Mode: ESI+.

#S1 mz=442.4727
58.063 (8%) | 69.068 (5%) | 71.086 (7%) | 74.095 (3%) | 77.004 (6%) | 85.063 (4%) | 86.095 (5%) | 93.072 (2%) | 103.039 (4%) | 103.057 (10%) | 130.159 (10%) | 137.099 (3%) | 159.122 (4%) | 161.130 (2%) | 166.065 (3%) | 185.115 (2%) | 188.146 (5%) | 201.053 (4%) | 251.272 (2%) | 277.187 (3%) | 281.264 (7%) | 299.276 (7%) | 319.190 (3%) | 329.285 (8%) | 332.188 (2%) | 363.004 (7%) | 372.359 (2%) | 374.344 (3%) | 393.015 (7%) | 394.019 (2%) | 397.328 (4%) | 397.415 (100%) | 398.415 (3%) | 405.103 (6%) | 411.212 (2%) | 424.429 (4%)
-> Neutral losses: C2H7N to 397.415. No confident formula. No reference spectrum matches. It comes off at 16.7 min.

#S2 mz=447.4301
57.070 (21%) [C4H9+] | 69.072 (3%) | 71.085 (19%) [C5H11+] | 80.024 (2%) | 83.086 (3%) [C6H11+] | 85.101 (22%) [C6H13+] | 86.103 (2%) | 97.063 (3%) [C4H10NaO+] | 97.073 (1%) | 99.117 (2%) [C7H15+] | 109.097 (1%) | 126.000 (5%) | 133.102 (1%) [C10H13+] | 138.983 (3%) | 149.022 (10%) | 149.826 (1%) | 181.053 (2%) | 192.960 (1%) | 265.253 (1%) | 279.979 (3%) | 343.013 (1%) | 351.131 (2%) | 364.355 (1%) | 405.381 (2%) [C24H50N2NaO+] | 415.215 (2%) | 415.471 (1%) | 417.188 (1%) | 429.132 (1%) | 429.167 (2%) | 429.275 (1%) | 429.370 (4%) | 447.429 (100%) [C27H56N2NaO+ (precursor)]
-> Tentatively 1-dodecyl-3-tetradecylurea, CCCCCCCCCCCCCCNC(=O)NCCCCCCCCCCCC or a related isomer (C27H56N2O, [M+Na]+). Likely class: Organic carbonic acids and derivatives. Another ion of the same compound would help confirm this. It comes off at 16.8 min.

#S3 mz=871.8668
70.062 (3%) | 117.089 (4%) | 175.132 (4%) | 307.265 (2%) | 313.313 (2%) | 397.418 (13%) [C25H53N2O+] | 398.415 (2%) | 419.397 (100%) [C25H52N2NaO+] | 420.397 (4%) | 425.441 (6%) | 446.435 (2%) | 447.431 (79%) | 448.431 (11%) | 449.208 (2%) | 450.152 (2%) | 475.460 (85%) | 476.456 (5%) | 479.337 (5%) | 550.330 (3%) | 551.330 (7%) | 571.464 (2%) | 612.543 (7%) | 621.483 (7%) | 688.577 (2%) | 745.471 (6%) | 757.559 (5%) | 766.387 (3%) | 769.494 (3%) | 781.387 (2%) | 803.534 (2%) | 804.554 (15%) | 805.022 (2%) | 814.565 (3%) | 823.775 (3%) | 826.422 (3%) | 828.541 (3%)
-> Best ion formula, uncertain: C54H112N4NaO2+. Another ion of the same compound would help confirm this. It comes off at 16.8 min.

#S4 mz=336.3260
55.055 (54%) [C4H7+] | 57.068 (17%) | 67.054 (33%) [C5H7+] | 69.069 (93%) [C5H9+] | 71.086 (17%) [C5H11+] | 81.070 (33%) [C6H9+] | 83.086 (39%) [C6H11+] | 85.103 (13%) | 86.097 (23%) [C5H12N+] | 89.060 (32%) | 93.071 (30%) [C7H9+] | 95.086 (100%) [C7H11+] | 97.100 (51%) [C7H13+] | 107.085 (27%) [C8H11+] | 109.065 (11%) [C7H9O+] | 109.100 (21%) | 111.115 (31%) | 114.090 (21%) | 119.084 (12%) | 121.101 (37%) [C9H13+] | 123.113 (15%) | 133.100 (16%) [C10H13+] | 135.116 (19%) [C10H15+] | 137.135 (10%) | 139.112 (24%) [C9H15O+] | 147.114 (16%) | 151.110 (18%) | 151.153 (17%) | 161.133 (30%) [C12H17+] | 170.151 (19%) | 175.150 (32%) | 184.166 (13%) | 237.223 (11%) [C16H29O+] | 277.250 (12%) | 301.288 (22%) [C22H37+] | 319.301 (37%) [C22H39O+]
-> Tentatively the lipid FA 22:2 amide (C22H41NO, [M+H]+). It comes off at 16.9 min.

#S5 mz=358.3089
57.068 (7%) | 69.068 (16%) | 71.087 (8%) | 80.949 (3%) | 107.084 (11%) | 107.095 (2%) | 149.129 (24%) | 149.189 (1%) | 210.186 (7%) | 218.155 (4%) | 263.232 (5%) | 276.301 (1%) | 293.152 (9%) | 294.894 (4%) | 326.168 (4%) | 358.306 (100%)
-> Composition C22H41NNaO+; not identified further. Another ion of the same compound would help confirm this. It comes off at 16.9 min.

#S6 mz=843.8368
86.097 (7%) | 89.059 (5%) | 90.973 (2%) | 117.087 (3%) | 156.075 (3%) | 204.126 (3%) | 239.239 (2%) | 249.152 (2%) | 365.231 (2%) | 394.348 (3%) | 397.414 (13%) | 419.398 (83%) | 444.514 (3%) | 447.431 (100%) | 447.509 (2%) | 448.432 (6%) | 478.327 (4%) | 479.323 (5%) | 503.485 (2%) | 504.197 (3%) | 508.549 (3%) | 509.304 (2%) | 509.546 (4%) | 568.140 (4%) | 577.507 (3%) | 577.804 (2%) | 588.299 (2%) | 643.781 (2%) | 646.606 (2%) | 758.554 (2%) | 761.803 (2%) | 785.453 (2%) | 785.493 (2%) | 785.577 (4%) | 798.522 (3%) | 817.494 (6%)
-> No confident formula. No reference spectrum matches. It comes off at 16.9 min.

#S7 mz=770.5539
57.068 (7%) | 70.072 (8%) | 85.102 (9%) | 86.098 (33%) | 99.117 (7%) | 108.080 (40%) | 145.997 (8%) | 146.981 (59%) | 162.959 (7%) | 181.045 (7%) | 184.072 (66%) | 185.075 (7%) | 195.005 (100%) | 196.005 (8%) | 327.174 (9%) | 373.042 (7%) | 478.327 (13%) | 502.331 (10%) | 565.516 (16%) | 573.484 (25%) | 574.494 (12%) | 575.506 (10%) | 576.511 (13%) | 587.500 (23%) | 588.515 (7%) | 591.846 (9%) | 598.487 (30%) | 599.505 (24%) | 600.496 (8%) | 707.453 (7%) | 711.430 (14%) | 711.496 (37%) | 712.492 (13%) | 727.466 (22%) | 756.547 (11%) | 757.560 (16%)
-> No confident formula. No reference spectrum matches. It comes off at 16.9 min.

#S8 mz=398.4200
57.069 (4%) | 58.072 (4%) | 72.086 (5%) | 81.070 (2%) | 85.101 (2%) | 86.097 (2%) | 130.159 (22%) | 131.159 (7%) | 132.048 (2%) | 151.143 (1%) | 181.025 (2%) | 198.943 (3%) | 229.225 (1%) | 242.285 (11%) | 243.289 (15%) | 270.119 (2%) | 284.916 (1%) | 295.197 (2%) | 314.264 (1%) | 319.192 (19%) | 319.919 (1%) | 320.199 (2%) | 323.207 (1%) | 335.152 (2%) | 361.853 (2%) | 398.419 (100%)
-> Best ion formula, uncertain: C25H53N2O+. The selected precursor is its M+1 isotope peak. It comes off at 17.0 min.

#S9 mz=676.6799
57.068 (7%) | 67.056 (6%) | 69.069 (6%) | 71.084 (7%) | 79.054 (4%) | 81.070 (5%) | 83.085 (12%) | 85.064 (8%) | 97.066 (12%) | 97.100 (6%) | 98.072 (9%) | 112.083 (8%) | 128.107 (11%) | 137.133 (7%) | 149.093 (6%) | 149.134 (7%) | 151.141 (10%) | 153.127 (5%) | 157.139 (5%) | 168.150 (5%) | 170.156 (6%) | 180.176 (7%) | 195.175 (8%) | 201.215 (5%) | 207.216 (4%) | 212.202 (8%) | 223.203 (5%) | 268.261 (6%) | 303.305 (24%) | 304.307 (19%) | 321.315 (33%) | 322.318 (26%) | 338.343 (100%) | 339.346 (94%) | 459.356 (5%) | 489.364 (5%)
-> Best ion formula, uncertain: C44H87N2O2+. The selected precursor is its M+1 isotope peak. It comes off at 17.1 min.

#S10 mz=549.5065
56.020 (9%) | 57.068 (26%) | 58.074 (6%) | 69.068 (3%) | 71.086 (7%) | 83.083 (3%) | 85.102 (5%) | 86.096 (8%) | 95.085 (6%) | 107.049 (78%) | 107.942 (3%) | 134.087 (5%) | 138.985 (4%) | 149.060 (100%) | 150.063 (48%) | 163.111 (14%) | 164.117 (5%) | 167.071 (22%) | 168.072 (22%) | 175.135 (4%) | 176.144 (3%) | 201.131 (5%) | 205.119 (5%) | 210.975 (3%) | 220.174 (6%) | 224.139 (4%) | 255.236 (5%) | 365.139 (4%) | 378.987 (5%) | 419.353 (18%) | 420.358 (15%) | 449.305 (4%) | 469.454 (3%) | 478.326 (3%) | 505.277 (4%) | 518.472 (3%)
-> Tentatively Irganox 1076, CCCCCCCCCCCCCCCCCCOC(=O)CCc1cc(C(C)(C)C)c(O)c(C(C)(C)C)c1 or a related isomer (C35H62O3, [M+NH4]+). The selected precursor is its M+1 isotope peak. It comes off at 17.1 min.

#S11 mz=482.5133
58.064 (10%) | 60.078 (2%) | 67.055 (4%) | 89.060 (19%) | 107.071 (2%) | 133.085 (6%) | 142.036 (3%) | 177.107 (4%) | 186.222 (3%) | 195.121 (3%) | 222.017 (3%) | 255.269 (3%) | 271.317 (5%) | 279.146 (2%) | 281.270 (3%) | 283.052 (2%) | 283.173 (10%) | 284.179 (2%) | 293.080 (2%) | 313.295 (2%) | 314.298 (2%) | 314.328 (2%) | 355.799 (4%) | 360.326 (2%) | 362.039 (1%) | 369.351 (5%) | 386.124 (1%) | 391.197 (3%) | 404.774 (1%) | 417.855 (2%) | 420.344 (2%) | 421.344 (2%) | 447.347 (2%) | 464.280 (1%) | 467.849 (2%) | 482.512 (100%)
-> No confident formula. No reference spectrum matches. It comes off at 17.2 min.

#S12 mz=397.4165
57.069 (9%) [C4H9+] | 60.054 (1%) | 60.081 (51%) [C3H10N+] | 99.117 (4%) [C7H15+] | 103.057 (10%) | 103.094 (1%) | 121.102 (6%) [C9H13+] | 130.159 (14%) [C8H20N+] | 176.117 (3%) | 186.222 (5%) [C12H28N+] | 187.025 (2%) | 242.281 (7%) | 317.173 (6%) | 332.963 (2%) | 352.872 (3%) | 365.142 (3%) | 387.141 (1%) | 397.416 (100%) [C25H53N2O+ (precursor)]
-> Ion C25H53N2O+, likely [M]+ of C25H53N2O; structure open. It comes off at 17.2 min.

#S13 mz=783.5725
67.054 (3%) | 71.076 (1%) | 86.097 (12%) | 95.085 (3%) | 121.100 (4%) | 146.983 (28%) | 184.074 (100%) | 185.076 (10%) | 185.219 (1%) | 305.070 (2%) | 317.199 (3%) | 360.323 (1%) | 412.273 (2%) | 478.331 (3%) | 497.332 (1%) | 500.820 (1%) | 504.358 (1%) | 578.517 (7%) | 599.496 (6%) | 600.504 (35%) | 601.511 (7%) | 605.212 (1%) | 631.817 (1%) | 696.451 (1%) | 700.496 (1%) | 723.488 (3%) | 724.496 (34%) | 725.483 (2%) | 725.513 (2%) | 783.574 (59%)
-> Neutral losses: C3H9N to 724.496. No confident formula. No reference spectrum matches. It comes off at 17.2 min.

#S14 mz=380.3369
86.097 (8%) | 89.060 (100%) | 90.058 (3%) | 91.074 (6%) | 107.068 (12%) | 133.086 (35%) | 134.091 (7%) | 134.111 (1%) | 151.098 (12%) | 177.108 (7%) | 184.069 (3%) | 195.123 (41%) [C8H19O5+] | 219.217 (2%) | 240.003 (1%) | 251.188 (1%) | 295.185 (3%) | 297.184 (2%) | 348.973 (4%) | 349.165 (5%) | 355.279 (2%)
-> Tentatively 3,6,9,12-Tetraoxatetracosan-1-ol, CCCCCCCCCCCCOCCOCCOCCOCCO or a related isomer (C20H42O5, [M+NH4]+). Likely class: Organooxygen compounds. It comes off at 17.2 min.
Chance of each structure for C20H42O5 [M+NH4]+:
3,6,9,12-Tetraoxatetracosan-1-ol, CCCCCCCCCCCCOCCOCCOCCOCCO 0.67
2-[2-[2-(2-dodecan-2-yloxyethoxy)ethoxy]ethoxy]ethanol, CCCCCCCCCCC(C)OCCOCCOCCOCCO 0.09
2-[2-[2-(2-dodecan-3-yloxyethoxy)ethoxy]ethoxy]ethanol, CCCCCCCCCC(CC)OCCOCCOCCOCCO 0.06
other 0.18

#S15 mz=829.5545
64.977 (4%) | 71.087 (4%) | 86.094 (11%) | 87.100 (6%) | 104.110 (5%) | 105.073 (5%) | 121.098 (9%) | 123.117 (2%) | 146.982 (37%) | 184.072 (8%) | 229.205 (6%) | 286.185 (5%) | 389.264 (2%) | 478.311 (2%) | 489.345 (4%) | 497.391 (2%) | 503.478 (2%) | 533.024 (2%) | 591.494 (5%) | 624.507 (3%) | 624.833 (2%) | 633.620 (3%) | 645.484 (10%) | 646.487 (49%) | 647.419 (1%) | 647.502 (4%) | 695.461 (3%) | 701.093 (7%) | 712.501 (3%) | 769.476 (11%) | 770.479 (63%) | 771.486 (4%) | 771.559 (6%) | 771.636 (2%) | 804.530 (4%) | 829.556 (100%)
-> Likely the lipid PC 38:6 (C46H80NO8P, [M+Na]+). The selected precursor is its M+1 isotope peak. It comes off at 17.3 min.

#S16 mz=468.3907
58.065 (60%) | 59.049 (3%) | 87.042 (6%) | 89.060 (80%) | 115.056 (5%) | 117.051 (2%) | 130.164 (4%) | 131.087 (2%) | 133.087 (100%) | 133.135 (2%) | 134.086 (2%) | 156.138 (5%) [C9H18NO+] | 159.063 (3%) | 159.082 (6%) | 177.110 (20%) | 195.098 (2%) | 195.126 (4%) | 221.138 (6%) | 230.253 (2%) | 239.147 (7%) | 240.243 (2%) | 280.110 (3%) | 281.265 (12%) | 283.176 (73%) [C12H27O7+] | 284.185 (8%) | 299.275 (12%) | 314.847 (4%) | 317.295 (2%) | 322.131 (2%) | 326.320 (2%) | 329.170 (6%) | 355.339 (8%) | 373.888 (2%) | 400.394 (12%) | 423.436 (13%) | 433.363 (7%)
-> Best ion formula, uncertain: C24H54NO7+. The call may need more than this one scan. It comes off at 17.3 min.

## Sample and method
Instrument: 6545 Q-TOF LC/MS
Run type: blank
Project: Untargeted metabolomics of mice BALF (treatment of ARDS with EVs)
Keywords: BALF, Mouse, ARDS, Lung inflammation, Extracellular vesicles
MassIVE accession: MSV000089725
